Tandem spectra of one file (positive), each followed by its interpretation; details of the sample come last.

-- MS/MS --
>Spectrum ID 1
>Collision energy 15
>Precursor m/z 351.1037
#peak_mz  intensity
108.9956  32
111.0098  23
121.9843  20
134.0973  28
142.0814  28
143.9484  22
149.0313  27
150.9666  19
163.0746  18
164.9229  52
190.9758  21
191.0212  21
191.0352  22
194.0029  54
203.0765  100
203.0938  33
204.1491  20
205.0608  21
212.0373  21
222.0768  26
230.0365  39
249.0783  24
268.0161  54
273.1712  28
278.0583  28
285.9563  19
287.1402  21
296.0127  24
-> Ion C16H19N2O5S+, likely [M+H]+ of C16H18N2O5S; structure open. A better scan would help confirm this. Retention 4.5 min.
Possible structures for C16H18N2O5S [M+H]+ (probability): 29% penicillin v, CC1(C)SC2C(NC(=O)COc3ccccc3)C(=O)N2C1C(=O)O | 5% CC(C)(S)C(N=Cc1nc(COc2ccccc2)oc1O)C(=O)O | 4% CC1(C(=O)O)CSC2C(NC(=O)COc3ccccc3)C(=O)N2C1 | 3% C=C(C)C(C(=O)O)N1C(=O)C(NC(=O)COc2ccccc2)C1S | 3% CC(=O)N(Oc1ccccc1)C1C(=O)N2CC(C)(C(=O)O)CSC12 | 56% something else
Assigned peaks: m/z 108.9956 C2H5O3S+ | m/z 111.0098 C2H7O3S+ | m/z 134.0973 C9H12N+ | m/z 163.0746 C10H11O2+ | m/z 190.9758 C4H3N2O5S+ | m/z 191.0352 C10H7O4+ | m/z 205.0608 C10H9N2O3+ | m/z 212.0373 C9H10NO3S+ | m/z 222.0768 C11H12NO4+ | m/z 287.1402 C16H19N2O3+ (loss of O2S)

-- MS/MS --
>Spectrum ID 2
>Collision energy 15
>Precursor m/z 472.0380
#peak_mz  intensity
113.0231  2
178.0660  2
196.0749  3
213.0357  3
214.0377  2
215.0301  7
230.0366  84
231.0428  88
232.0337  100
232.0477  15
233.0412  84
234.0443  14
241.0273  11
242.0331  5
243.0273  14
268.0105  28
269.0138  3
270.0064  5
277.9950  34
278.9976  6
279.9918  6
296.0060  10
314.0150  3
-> Tentative formulas, best first: C18H18NO10S2+ (score 0.15, explains 100%). Retention 6.4 min.

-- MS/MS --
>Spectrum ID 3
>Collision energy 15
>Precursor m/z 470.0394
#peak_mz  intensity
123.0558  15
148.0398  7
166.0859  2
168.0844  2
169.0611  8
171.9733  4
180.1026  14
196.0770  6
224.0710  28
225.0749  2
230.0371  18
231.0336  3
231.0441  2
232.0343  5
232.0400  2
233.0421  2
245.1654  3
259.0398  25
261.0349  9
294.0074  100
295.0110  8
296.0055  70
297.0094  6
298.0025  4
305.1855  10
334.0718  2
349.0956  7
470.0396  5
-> Tentative composition C20H18Cl2NO8+. Class: Organooxygen compounds. Retention 4.6 min.
Assigned peaks: m/z 148.0398 C8H6NO2+ | m/z 180.1026 C10H14NO2+ | m/z 196.0770 C13H10NO+ | m/z 224.0710 C14H10NO2+ | m/z 230.0371 C13H9ClNO+ | m/z 294.0074 C14H10Cl2NO2+ | m/z 298.0025 C13H10Cl2NO3+ | m/z 470.0396 precursor

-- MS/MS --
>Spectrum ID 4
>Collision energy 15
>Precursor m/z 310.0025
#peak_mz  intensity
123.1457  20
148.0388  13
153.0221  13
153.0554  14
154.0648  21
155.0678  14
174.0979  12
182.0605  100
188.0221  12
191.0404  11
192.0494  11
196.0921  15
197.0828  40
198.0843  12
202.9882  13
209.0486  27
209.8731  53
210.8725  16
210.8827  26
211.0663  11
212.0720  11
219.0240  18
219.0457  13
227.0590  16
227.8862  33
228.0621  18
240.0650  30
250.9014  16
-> Tentative composition C14H10Cl2NO3+. Much of the strong signal is not assigned to this ion. Retention 4.1 min.

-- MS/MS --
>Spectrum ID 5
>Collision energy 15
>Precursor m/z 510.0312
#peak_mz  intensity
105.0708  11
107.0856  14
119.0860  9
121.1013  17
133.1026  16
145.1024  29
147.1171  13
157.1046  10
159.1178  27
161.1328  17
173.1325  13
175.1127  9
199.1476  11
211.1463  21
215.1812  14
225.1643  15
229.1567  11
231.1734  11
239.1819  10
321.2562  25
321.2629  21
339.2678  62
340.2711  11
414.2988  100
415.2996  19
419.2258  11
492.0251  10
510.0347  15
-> Ion formula C20H19Cl2NNaO9+; adduct and structure open. This ion alone may not settle the call. Much of the strong signal is not assigned to this ion. Retention 6.6 min.

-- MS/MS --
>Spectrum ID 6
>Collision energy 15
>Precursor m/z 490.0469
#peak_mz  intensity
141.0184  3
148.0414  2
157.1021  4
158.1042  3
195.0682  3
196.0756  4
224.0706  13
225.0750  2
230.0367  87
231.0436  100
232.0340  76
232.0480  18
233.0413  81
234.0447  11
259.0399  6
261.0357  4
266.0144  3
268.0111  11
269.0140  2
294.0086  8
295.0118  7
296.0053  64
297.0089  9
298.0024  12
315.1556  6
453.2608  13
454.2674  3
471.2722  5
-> Ion C20H20Cl2NO9+, likely [M+H]+ of C20H19Cl2NO9; structure open. Class: Organooxygen compounds. The selected precursor is its M+2 isotope peak. Retention 6.6 min.

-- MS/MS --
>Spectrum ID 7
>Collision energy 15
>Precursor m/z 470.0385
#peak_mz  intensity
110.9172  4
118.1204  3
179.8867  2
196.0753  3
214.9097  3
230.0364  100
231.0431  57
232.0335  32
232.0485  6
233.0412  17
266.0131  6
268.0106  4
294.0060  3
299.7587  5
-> Tentative composition C20H18Cl2NO8+. Retention 6.4 min.
Assigned peaks: m/z 266.0131 C13H10Cl2NO+ | m/z 268.0106 C10H6NO8+

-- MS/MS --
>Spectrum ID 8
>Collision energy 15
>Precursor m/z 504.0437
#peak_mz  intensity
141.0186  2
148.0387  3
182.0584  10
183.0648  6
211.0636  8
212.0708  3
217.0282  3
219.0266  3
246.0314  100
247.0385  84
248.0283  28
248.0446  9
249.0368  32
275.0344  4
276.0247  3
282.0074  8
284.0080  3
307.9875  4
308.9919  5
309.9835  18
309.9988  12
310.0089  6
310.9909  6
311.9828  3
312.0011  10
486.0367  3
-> Tentative formulas, best first: C18H18NO14S+ (score 0.27, explains 100%). Retention 3.5 min.

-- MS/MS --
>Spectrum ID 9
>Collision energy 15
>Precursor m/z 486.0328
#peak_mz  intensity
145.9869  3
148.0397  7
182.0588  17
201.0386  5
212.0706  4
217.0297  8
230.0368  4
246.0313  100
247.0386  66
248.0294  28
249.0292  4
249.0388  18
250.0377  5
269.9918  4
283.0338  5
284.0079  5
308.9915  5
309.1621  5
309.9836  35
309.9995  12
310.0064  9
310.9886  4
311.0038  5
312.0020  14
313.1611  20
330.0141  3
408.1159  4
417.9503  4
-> Neutral losses: C6H8O6 to 309.9995. Tentative formulas, best first: C18H16NO13S+ (score 0.14, explains 91%); C20H18Cl2NO9+ (score 0.11, explains 91%). Retention 4.1 min.

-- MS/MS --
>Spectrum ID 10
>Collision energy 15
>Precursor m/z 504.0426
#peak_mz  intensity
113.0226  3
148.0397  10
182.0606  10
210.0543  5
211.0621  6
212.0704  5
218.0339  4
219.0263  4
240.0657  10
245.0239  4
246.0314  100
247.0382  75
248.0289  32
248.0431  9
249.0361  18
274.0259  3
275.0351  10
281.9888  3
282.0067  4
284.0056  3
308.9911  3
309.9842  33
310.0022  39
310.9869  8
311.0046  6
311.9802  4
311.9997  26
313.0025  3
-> Tentative formulas, best first: C18H18NO14S+ (score 0.10, explains 100%); C20H20Cl2NO10+ (score 0.09, explains 100%). Retention 4.0 min.

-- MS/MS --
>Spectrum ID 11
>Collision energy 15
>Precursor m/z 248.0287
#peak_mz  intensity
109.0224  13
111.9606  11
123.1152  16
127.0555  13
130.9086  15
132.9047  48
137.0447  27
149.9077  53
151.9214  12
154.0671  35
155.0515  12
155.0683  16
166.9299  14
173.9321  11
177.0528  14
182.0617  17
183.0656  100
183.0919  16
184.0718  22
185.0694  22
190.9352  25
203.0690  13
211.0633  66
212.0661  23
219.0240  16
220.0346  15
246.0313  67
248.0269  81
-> Neutral losses: CO to 220.0346. Retention 4.1 min.

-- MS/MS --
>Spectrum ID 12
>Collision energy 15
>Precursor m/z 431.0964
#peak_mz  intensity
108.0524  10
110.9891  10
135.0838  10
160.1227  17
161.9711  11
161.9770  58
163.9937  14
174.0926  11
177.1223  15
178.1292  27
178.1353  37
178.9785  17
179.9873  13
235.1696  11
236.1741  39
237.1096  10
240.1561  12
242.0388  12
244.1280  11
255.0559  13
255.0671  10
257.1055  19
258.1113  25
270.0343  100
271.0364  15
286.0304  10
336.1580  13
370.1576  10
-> Neutral losses: C6H8O6 to 255.0671. Retention 2.7 min.

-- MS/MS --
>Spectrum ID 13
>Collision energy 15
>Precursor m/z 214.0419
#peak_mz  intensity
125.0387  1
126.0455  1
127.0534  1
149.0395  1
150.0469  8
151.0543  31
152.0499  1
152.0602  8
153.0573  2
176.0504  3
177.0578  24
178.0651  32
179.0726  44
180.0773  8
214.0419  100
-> Tentative composition C13H9ClN+. Retention 7.1 min.
Assigned peaks: m/z 151.0543 C12H7+ (loss of CH2ClN) | m/z 178.0651 C13H8N+ (loss of HCl) | m/z 214.0419 precursor

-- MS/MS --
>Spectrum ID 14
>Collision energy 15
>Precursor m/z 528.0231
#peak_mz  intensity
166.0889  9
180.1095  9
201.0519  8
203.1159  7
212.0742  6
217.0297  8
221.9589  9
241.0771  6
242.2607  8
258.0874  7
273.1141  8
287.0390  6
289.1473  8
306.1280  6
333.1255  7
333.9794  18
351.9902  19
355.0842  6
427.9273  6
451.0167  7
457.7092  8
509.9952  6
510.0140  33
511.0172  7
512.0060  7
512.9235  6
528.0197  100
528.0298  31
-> Neutral losses: H2O to 510.0140, C6H8O6 to 351.9902. Retention 4.1 min.

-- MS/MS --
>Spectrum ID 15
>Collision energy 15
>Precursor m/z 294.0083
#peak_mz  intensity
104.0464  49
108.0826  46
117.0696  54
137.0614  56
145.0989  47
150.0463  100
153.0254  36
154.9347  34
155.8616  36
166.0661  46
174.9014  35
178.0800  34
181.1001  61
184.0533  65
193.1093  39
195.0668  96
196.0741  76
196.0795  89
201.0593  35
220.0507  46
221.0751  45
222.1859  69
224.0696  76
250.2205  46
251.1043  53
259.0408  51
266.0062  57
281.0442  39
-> No confident match or formula. Retention 6.7 min.

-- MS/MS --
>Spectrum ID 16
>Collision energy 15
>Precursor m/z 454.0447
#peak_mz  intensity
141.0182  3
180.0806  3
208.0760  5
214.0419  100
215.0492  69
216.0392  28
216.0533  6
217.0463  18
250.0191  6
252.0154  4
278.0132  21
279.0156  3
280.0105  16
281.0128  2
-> Ion C20H18Cl2NO7+, likely [M+H]+ of C20H17Cl2NO7; structure open. Class: Benzene and substituted derivatives. Retention 7.0 min.
Possible structures (probability): 30% O=C(Cc1ccccc1Nc1c(Cl)cccc1Cl)OCC(O)C1OC(=O)C(O)=C1O as [M+H]+ | 14% diclofenac beta-glucosiduronic acid, O=C(Cc1ccccc1Nc1c(Cl)cccc1Cl)OC1OC(C(=O)O)C(O)C(O)C1O as [M+H-H2O]+ | 56% something else
Assigned peaks: m/z 208.0760 C14H10NO+ | m/z 214.0419 C13H9ClN+ | m/z 250.0191 C13H10Cl2N+ | m/z 278.0132 C14H10Cl2NO+

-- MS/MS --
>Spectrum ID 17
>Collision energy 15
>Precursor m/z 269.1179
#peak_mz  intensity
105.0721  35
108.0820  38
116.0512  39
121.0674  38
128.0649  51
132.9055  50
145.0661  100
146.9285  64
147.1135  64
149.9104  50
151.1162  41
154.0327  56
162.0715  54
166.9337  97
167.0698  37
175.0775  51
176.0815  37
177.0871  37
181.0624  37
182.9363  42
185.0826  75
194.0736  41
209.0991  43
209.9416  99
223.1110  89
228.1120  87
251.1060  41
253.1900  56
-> Tentative composition C17H17O3+. A better scan would help confirm this. Much of the strong signal is not assigned to this ion. The spectrum may be mixed. Retention 5.2 min.

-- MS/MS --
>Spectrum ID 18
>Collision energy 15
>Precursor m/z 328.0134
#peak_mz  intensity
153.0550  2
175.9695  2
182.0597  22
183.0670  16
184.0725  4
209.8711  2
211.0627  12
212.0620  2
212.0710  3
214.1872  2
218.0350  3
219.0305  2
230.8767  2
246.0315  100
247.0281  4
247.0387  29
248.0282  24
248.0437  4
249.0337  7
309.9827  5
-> Tentatively 4',5-dihydroxydiclofenac, O=C(O)Cc1cc(O)ccc1Nc1c(Cl)cc(O)cc1Cl (C14H11Cl2NO4, [M+H]+). Class: Benzene and substituted derivatives. Retention 4.2 min.
Possible structures for C14H11Cl2NO4 [M+H]+ (probability): 65% 4',5-dihydroxydiclofenac, O=C(O)Cc1cc(O)ccc1Nc1c(Cl)cc(O)cc1Cl | 35% something else
Assigned peaks: m/z 182.0597 C12H8NO+ | m/z 246.0315 C13H9ClNO2+ (loss of CH3ClO2)

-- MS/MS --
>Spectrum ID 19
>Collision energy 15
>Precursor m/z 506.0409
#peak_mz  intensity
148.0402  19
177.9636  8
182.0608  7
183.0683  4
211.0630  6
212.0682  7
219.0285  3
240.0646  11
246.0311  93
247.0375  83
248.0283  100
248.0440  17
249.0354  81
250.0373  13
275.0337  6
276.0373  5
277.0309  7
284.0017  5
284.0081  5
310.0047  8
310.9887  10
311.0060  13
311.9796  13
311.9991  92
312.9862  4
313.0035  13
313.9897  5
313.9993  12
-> Tentative formulas, best first: C18H20NO12S2+ (score 0.13, explains 100%). Retention 4.0 min.

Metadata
Mass spectrometer: Waters SYNAPT G2-S
